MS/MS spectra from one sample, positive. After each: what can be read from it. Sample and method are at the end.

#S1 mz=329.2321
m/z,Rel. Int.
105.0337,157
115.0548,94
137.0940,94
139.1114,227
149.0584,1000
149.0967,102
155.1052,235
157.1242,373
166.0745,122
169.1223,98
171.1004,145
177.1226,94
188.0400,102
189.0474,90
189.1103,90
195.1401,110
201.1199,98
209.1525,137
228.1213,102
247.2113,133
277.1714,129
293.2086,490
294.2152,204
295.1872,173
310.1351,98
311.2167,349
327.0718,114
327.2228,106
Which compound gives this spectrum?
Tentative composition C18H33O5+. RT 266 s.
Peaks: 311.2167 C18H31O4+; 295.1872 C17H27O4+; 293.2086 C18H29O3+; 209.1525 C13H21O2+; 189.1103 C9H17O4+; 171.1004 C9H15O3+; 169.1223 C10H17O2+; 155.1052 C9H15O2+; 149.0967 C10H13O+; 149.0584 C9H9O2+; 139.1114 C9H15O+; 137.0940 C9H13O+; 115.0548 C9H7+; 105.0337 C7H5O+

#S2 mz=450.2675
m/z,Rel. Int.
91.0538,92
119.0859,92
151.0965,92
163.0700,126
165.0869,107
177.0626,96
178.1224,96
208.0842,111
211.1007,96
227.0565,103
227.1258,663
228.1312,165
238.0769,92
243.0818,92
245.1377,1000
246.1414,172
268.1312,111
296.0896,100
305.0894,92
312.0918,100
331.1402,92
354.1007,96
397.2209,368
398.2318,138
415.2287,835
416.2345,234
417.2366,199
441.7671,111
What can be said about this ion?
Tentative composition C21H40NO9+. RT 255 s.
Peaks: 415.2287 C21H35O8+; 398.2318 C17H36NO9+; 397.2209 C21H33O7+; 245.1377 C12H21O5+; 227.1258 C12H19O4+; 178.1224 C11H16NO+; 151.0965 C6H15O4+; 119.0859 C9H11+; 91.0538 C7H7+

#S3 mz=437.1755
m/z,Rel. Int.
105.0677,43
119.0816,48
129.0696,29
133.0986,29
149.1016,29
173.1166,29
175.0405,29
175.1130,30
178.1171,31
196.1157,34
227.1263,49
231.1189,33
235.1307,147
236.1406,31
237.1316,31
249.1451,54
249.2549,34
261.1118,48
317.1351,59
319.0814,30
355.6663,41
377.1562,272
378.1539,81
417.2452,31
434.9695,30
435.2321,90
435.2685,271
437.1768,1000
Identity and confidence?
Tentative composition C20H30NaO9+. A better scan would help confirm this. RT 253 s.
Peaks: 437.1768 precursor; 261.1118 C15H17O4+; 237.1316 C10H21O6+; 173.1166 C9H17O3+; 129.0696 C10H9+

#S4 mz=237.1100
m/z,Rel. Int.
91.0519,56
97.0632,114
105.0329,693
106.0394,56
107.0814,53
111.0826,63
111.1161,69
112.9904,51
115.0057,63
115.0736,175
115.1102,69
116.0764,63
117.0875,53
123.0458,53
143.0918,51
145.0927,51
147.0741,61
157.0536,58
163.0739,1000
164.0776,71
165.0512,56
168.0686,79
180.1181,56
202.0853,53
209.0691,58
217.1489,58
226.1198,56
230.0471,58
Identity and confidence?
Tentative composition C13H17O4+. RT 254 s.
Peaks: 163.0739 C10H11O2+; 115.0736 C6H11O2+; 105.0329 C7H5O+; 97.0632 C6H9O+; 91.0519 C7H7+
Structure candidates for C13H16O4 [M+H]+, most likely first: CC(=O)COCC(C)OC(=O)c1ccccc1 (in silico) 11%; other 89%

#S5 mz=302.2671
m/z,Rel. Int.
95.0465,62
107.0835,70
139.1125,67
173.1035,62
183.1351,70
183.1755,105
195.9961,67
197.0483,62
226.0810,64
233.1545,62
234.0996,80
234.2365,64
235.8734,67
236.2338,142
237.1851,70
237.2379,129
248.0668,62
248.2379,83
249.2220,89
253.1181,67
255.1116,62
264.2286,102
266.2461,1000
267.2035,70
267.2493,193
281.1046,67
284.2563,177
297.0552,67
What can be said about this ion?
Tentative composition C17H36NO3+. A better scan would help confirm this. RT 266 s.
Peaks: 284.2563 C17H34NO2+; 266.2461 C17H32NO+; 249.2220 C17H29O+; 248.2379 C17H30N+; 236.2338 C16H30N+; 183.1755 C12H23O+; 139.1125 C9H15O+; 107.0835 C8H11+

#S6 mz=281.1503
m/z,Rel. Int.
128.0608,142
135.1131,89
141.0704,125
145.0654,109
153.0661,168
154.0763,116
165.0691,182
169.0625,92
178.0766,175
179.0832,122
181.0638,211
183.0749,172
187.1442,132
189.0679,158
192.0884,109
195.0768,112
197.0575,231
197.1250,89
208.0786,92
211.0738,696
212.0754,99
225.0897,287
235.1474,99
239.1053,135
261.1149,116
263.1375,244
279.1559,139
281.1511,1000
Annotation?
Tentative composition C19H21O2+. A better scan would help confirm this. RT 267 s.
Peaks: 281.1511 precursor; 239.1053 C16H15O2+; 235.1474 C18H19+; 225.0897 C15H13O2+; 211.0738 C14H11O2+; 197.0575 C13H9O2+; 181.0638 C13H9O+; 179.0832 C14H11+; 169.0625 C12H9O+; 165.0691 C13H9+; 145.0654 C10H9O+; 141.0704 C11H9+
Structure candidates for C19H20O2 [M+H]+, most likely first: 4-O-Methylhonokiol, C=CCc1ccc(O)c(-c2ccc(OC)c(CC=C)c2)c1 23%; 2-(2-methoxy-5-prop-2-enylphenyl)-4-prop-2-enylphenol, C=CCc1ccc(O)c(-c2cc(CC=C)ccc2OC)c1 3%; 2-(4-methoxy-3-prop-2-enylphenyl)-6-prop-2-enylphenol, C=CCc1cc(-c2cccc(CC=C)c2O)ccc1OC 3%; [1,1'-Biphenyl]-4-ol, 2'-methoxy-3,5'-di-2-propenyl-, C=CCc1ccc(OC)c(-c2ccc(O)c(CC=C)c2)c1 3%; other 68%

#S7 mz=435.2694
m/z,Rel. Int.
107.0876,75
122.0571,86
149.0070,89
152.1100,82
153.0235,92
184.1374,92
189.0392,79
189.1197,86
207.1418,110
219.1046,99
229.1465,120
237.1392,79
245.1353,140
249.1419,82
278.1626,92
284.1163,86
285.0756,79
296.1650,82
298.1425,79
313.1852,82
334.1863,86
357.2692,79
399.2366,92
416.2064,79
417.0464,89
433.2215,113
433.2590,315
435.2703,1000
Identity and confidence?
Tentative composition C23H40NaO6+. Another ion of the same compound would help confirm this. RT 270 s.

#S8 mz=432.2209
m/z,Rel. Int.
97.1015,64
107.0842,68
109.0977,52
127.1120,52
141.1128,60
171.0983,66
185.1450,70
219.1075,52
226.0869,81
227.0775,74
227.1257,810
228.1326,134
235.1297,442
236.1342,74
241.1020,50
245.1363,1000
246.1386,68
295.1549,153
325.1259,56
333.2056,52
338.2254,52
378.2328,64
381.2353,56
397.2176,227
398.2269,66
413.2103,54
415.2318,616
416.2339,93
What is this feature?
Ion C20H34NO9+, likely [M+NH4]+ of C20H30O9; structure open. A better scan would help confirm this. RT 253 s.
Peaks: 245.1363 C12H21O5+; 235.1297 C14H19O3+; 227.1257 C12H19O4+; 226.0869 C14H12NO2+; 127.1120 C8H15O+; 107.0842 C8H11+; 97.1015 C7H13+
Structure candidates for C20H30O9 [M+NH4]+, most likely first: C=C(CCOC(C)=O)CC1CC(OC(C)=O)C(OC(C)=O)C(CCOC(C)=O)O1 11%; other 89%

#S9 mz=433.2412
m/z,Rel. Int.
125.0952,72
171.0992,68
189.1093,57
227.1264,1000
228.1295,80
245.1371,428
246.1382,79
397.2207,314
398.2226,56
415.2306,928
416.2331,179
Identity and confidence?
Tentative composition C21H37O9+. RT 258 s.
Peaks: 415.2306 C21H35O8+; 397.2207 C21H33O7+; 245.1371 C12H21O5+; 227.1264 C12H19O4+; 189.1093 C9H17O4+; 171.0992 C9H15O3+; 125.0952 C8H13O+

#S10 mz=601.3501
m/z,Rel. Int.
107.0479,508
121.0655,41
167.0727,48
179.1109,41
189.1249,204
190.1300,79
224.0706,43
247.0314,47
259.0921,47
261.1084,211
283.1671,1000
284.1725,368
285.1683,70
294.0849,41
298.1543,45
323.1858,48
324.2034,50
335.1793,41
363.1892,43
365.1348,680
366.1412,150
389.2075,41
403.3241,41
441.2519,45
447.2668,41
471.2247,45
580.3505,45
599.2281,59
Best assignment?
Tentative composition C38H49O6+. RT 258 s.
Peaks: 447.2668 C26H39O6+; 389.2075 C26H29O3+; 365.1348 C22H21O5+; 363.1892 C24H27O3+; 335.1793 C26H23+; 323.1858 C18H27O5+; 285.1683 C15H25O5+; 283.1671 C19H23O2+; 261.1084 C15H17O4+; 259.0921 C15H15O4+; 189.1249 C13H17O+; 121.0655 C8H9O+; 107.0479 C7H7O+

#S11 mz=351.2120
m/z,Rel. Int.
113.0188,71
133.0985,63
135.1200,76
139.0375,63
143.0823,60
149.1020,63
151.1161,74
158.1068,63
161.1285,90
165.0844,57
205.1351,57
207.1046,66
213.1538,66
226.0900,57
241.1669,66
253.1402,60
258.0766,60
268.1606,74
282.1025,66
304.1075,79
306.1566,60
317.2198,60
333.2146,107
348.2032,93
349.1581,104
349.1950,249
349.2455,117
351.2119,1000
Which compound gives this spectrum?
Tentative composition C18H32NaO5+. Another ion of the same compound would help confirm this. RT 262 s.

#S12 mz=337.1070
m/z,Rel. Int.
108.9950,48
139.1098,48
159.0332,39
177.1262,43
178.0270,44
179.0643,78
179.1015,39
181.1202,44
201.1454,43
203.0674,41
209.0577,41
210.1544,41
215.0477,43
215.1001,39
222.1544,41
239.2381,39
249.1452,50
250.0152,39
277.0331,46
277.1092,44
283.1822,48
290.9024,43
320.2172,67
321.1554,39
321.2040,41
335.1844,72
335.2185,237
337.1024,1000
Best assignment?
Tentative composition C18H18NaO5+. Another ion of the same compound would help confirm this. RT 260 s.

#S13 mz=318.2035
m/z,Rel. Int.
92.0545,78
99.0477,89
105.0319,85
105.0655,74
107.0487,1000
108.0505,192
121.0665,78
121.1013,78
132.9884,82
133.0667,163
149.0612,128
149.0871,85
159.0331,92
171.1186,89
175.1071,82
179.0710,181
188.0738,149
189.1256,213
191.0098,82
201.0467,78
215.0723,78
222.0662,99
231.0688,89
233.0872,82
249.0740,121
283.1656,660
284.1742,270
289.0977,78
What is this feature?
Tentative composition C19H28NO3+. RT 257 s.
Peaks: 283.1656 C19H23O2+; 189.1256 C13H17O+; 179.0710 C10H11O3+; 121.1013 C9H13+; 107.0487 C7H7O+; 105.0319 C7H5O+

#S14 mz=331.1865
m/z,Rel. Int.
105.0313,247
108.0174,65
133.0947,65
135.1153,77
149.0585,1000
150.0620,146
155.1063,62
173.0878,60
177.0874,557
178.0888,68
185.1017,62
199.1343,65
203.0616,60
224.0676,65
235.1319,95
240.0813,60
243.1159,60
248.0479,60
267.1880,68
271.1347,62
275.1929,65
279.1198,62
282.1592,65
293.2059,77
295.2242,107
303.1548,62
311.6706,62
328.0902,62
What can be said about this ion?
Tentative composition C18H28NaO4+. A better scan would help confirm this. RT 256 s.
Peaks: 303.1548 C16H24NaO4+; 177.0874 C9H14NaO2+; 155.1063 C9H15O2+; 149.0585 C9H9O2+

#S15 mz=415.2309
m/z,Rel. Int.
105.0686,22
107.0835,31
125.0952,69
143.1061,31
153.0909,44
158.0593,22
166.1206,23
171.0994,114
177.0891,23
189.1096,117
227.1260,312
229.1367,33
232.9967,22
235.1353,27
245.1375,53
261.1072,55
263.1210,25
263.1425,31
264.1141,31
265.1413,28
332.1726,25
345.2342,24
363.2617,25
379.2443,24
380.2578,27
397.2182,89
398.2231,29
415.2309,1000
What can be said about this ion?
Tentative composition C21H35O8+. RT 257 s.
Peaks: 415.2309 precursor; 397.2182 C21H33O7+; 265.1413 C15H21O4+; 245.1375 C12H21O5+; 227.1260 C12H19O4+; 189.1096 C9H17O4+; 177.0891 C11H13O2+; 171.0994 C9H15O3+; 153.0909 C9H13O2+; 143.1061 C8H15O2+; 125.0952 C8H13O+; 107.0835 C8H11+; 105.0686 C8H9+

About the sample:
Organism or sample type: Homo sapiens
Instrument: maXis
Material: skin swab
Dataset: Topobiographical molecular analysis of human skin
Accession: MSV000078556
